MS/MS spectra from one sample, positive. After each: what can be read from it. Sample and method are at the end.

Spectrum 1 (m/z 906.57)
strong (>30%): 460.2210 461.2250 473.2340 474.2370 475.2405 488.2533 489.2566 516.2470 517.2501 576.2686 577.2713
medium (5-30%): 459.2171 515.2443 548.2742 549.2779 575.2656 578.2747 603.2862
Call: Unknown. Eluted at 10.8 min.

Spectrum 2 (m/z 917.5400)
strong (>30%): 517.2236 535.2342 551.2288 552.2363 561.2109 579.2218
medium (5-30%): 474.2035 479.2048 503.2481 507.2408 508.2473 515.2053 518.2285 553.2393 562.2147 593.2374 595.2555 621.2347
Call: Unassigned. Eluted at 10.8 min.

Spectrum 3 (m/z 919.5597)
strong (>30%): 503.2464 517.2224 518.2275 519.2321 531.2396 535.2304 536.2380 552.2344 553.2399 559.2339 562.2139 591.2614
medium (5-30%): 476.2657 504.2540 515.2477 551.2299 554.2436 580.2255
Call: Not annotated. Eluted at 10.8 min.

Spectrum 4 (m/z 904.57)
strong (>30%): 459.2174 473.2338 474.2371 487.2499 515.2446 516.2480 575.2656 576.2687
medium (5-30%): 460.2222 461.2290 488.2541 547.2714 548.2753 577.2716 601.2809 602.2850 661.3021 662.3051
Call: Ion C55H75N4O7+, likely [M+H]+ of C55H74N4O7; structure open. Likely class: Tetrapyrroles and derivatives. What was isolated is the M+1 isotope of that ion. Eluted at 10.8 min.

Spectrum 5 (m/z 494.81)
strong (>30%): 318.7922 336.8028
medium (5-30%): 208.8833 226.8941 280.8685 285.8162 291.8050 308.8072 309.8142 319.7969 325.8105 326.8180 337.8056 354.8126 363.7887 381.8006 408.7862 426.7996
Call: Likely inorganic or metal-containing ion. Eluted at 10.8 min.

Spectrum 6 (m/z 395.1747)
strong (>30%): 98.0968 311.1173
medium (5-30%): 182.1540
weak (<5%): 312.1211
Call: Low-mass fragments fit 98.0968 C6H12N+. Eluted at 10.9 min.

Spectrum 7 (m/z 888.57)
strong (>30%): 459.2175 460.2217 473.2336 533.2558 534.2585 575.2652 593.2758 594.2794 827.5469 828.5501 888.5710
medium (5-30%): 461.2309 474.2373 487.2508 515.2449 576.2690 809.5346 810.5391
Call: Ion C55H75N4O6+, likely [M+H]+ of C55H74N4O6; structure open. What was isolated is the M+1 isotope of that ion. Eluted at 10.9 min.

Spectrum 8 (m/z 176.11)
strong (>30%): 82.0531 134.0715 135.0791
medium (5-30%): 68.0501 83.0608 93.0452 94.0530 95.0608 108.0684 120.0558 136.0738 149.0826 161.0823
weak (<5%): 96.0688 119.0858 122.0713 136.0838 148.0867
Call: Unassigned. Eluted at 10.9 min.

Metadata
Organism: Euphorbiaceae
Acquired on: Q-Exactive Plus
Preparation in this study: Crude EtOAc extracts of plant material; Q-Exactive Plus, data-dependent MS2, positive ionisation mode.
Extract: ethyl acetate
Method: Q-Exactive Plus, ddMS2, positive mode
Setting: New Caledonia
Material: plant crude extract
Study: New Caledonian Euphorbiaceae part1
